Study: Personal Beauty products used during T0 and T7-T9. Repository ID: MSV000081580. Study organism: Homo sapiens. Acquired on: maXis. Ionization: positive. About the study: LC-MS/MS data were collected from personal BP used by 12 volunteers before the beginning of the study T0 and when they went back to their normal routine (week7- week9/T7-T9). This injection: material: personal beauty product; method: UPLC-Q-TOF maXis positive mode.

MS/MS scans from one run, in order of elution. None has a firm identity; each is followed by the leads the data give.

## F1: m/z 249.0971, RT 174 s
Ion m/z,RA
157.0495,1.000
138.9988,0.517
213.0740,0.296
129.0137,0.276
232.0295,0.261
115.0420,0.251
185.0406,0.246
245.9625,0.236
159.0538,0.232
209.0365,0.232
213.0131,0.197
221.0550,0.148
Ion C10H17O7+, likely [M+H]+ of C10H16O7; structure open. Some main peaks are unassigned, so the spectrum may be mixed.

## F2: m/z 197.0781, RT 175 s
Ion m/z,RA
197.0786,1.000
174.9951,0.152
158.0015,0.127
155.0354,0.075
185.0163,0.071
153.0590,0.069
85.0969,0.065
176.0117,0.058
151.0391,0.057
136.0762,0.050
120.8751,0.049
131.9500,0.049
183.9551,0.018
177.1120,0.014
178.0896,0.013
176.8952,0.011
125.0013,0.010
Ion formula probably C8H14NaO4+. This ion alone may not settle the call.

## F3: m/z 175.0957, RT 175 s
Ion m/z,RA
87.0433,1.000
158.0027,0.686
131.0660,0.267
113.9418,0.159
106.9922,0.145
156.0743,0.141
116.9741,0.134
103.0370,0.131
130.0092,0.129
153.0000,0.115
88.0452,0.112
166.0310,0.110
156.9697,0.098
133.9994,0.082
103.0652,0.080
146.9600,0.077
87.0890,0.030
Ion formula probably C8H15O4+. A better scan would help confirm this. Some main peaks are unassigned, so the spectrum may be mixed.

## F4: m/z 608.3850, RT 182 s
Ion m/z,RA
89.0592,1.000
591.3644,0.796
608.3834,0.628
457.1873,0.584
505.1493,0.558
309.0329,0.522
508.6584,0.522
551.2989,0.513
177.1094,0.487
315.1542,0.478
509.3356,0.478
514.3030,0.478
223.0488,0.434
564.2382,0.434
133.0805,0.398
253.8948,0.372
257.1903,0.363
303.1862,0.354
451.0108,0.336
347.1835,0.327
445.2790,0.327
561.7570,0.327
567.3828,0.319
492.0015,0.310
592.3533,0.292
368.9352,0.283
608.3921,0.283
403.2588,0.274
Ion formula probably C26H58NO14+. Some main peaks are unassigned, so the spectrum may be mixed.

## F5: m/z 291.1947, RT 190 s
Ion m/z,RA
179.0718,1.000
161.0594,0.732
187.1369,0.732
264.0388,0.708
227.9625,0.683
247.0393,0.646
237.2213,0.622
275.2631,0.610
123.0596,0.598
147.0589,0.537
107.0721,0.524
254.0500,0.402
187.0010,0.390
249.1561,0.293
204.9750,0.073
Ion formula probably C18H27O3+. Some main peaks are unassigned, so the spectrum may be mixed.

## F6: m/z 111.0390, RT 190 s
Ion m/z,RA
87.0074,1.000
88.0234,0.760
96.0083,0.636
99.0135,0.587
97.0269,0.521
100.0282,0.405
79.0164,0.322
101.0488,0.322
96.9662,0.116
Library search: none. Formula: undetermined.

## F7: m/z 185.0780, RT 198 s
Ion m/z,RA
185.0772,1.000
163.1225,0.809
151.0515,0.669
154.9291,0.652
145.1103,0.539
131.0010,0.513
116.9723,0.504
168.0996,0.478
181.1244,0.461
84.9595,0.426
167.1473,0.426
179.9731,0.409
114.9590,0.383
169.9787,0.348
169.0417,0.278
Ion formula probably C7H14NaO4+. This spectrum alone may not be enough to confirm it. Some main peaks are unassigned, so the spectrum may be mixed.

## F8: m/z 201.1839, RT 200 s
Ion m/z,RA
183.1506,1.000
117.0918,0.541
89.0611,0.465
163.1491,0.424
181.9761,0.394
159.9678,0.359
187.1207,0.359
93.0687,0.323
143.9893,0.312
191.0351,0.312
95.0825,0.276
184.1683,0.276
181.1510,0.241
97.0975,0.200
Ion formula probably C12H25O2+. A better scan would help confirm this. Some main peaks are unassigned, so the spectrum may be mixed.

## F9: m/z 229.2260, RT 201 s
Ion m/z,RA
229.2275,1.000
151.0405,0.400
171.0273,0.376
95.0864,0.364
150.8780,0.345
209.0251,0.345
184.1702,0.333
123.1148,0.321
The ion is C13H29N2O+. A better scan would help confirm this.

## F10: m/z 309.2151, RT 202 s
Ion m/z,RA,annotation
309.2158,1.000,precursor
206.1524,0.185,
251.2117,0.144,C15H27N2O+
184.1699,0.138,C11H22NO+ (*CCCNC(=O)CCCCCCC)
126.0538,0.067,
185.1756,0.040,
207.1535,0.038,
252.2169,0.036,
287.0781,0.030,
123.0685,0.029,
266.1947,0.027,
145.9569,0.026,
115.0779,0.024,
270.1044,0.024,
304.0038,0.022,
279.1740,0.022,
181.1069,0.021,
128.0020,0.021,
196.9773,0.019,
211.0160,0.019,
251.2631,0.019,
197.1503,0.018,C10H22NaO2+
224.1547,0.018,
254.0248,0.017,
127.1061,0.016,
297.1349,0.016,
227.7766,0.016,
247.1832,0.016,
Likely carboxymethyl-dimethyl-[3-(octanoylamino)propyl]azanium, CCCCCCCC(=O)NCCC[N+](C)(C)CC(=O)[O-] (C15H30N2O3, [M+Na]+). (p = 0.73).
Ranked candidates for C15H30N2O3 [M+Na]+: carboxymethyl-dimethyl-[3-(octanoylamino)propyl]azanium, CCCCCCCC(=O)NCCC[N+](C)(C)CC(=O)[O-]: 73%; something else: 27%

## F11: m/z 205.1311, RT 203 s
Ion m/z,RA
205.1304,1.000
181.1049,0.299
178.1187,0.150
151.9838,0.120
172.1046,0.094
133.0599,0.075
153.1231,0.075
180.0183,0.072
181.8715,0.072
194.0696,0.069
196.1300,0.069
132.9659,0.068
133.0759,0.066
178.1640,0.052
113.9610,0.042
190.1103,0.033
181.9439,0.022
Ion formula probably C10H18N2NaO+. A better scan would help confirm this.

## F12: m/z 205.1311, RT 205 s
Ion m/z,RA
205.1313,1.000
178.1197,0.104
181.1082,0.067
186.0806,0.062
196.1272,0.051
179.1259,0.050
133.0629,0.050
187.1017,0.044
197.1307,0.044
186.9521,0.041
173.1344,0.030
Ion formula probably C10H18N2NaO+. A better scan would help confirm this.

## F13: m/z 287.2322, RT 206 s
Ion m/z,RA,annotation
184.1687,1.000,C11H22NO+ (*CCCNC(=O)CCCCCCC)
287.2311,0.188,precursor
207.1440,0.142,
102.8797,0.138,
127.1129,0.135,C8H15O+ (*C(=O)CCCCCCC)
181.1591,0.127,C12H21O+
247.0176,0.124,
185.1726,0.120,
186.1729,0.120,
233.2304,0.111,
149.8055,0.109,
248.0028,0.103,
106.0535,0.100,
199.0165,0.094,
285.1513,0.085,
Likely carboxymethyl-dimethyl-[3-(octanoylamino)propyl]azanium, CCCCCCCC(=O)NCCC[N+](C)(C)CC(=O)[O-] (C15H30N2O3, [M+H]+). A better scan would help confirm this. (p = 0.77).
Ranked candidates for C15H30N2O3 [M+H]+: carboxymethyl-dimethyl-[3-(octanoylamino)propyl]azanium, CCCCCCCC(=O)NCCC[N+](C)(C)CC(=O)[O-]: 77%; something else: 23%

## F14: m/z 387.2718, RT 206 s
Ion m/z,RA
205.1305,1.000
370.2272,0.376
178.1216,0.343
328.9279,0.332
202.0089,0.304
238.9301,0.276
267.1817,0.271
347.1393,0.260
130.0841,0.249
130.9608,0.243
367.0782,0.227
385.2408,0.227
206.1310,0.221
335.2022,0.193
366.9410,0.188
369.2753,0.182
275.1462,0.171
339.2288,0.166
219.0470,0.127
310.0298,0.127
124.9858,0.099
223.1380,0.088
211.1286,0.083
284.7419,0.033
The ion is C20H36N4NaO2+. A better scan would help confirm this. Some main peaks are unassigned, so the spectrum may be mixed.

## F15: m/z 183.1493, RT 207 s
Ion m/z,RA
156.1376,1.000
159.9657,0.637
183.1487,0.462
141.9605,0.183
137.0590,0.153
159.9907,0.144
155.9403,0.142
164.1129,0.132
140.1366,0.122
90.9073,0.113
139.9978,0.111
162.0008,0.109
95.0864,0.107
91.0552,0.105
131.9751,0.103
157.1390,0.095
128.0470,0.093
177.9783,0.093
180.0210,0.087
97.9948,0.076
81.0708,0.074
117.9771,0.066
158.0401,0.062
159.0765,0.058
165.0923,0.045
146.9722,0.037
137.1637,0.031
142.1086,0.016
Ion formula probably C10H19N2O+.

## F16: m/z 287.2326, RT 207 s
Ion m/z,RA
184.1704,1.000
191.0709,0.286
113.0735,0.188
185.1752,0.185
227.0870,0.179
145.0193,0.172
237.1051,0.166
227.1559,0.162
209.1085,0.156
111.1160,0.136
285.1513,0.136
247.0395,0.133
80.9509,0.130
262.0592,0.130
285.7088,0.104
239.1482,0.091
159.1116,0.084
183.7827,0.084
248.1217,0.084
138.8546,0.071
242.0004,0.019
The ion is C15H31N2O3+. A better scan would help confirm this. Some main peaks are unassigned, so the spectrum may be mixed.

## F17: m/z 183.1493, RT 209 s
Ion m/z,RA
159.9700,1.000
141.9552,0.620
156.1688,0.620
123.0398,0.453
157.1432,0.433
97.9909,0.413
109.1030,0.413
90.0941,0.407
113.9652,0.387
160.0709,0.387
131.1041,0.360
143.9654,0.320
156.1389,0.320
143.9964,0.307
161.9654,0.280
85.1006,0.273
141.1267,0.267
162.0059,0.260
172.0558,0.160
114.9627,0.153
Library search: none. Formula: undetermined. Mass differences fit HCN to 156.1389. Low-mass fragments fit 85.1006 C6H13+.

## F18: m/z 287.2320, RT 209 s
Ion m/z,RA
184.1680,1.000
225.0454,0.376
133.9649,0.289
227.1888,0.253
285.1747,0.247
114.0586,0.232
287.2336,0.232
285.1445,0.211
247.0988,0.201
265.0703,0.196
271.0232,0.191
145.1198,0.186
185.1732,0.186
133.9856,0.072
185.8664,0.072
The ion is C15H31N2O3+. A better scan would help confirm this. Some main peaks are unassigned, so the spectrum may be mixed.

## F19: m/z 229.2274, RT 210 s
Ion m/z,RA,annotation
229.2271,1.000,precursor
184.1698,0.466,C11H22NO+
185.1728,0.076,
127.1120,0.037,C8H15O+ (*C(=O)CCCCCCC)
122.1286,0.029,
183.1741,0.029,C12H23O+
113.9609,0.029,
183.9902,0.028,
227.0869,0.027,
188.9662,0.027,
184.2034,0.026,
92.0214,0.026,
97.9908,0.026,
115.0714,0.026,
170.9597,0.025,
86.9685,0.023,
86.0919,0.023,
191.9236,0.023,
187.0064,0.022,
121.1025,0.021,
151.0416,0.021,
103.0814,0.020,
127.9322,0.020,
109.1403,0.020,
103.1197,0.019,
223.0517,0.019,
210.9812,0.018,
185.2003,0.016,
Likely N-[3-(dimethylamino)propyl]octanamide, CCCCCCCC(=O)NCCCN(C)C (C13H28N2O, [M+H]+). Class: Fatty Acyls. A better scan would help confirm this. (p = 0.73).
Ranked candidates for C13H28N2O [M+H]+: N-[3-(dimethylamino)propyl]octanamide, CCCCCCCC(=O)NCCCN(C)C: 73%; something else: 27%
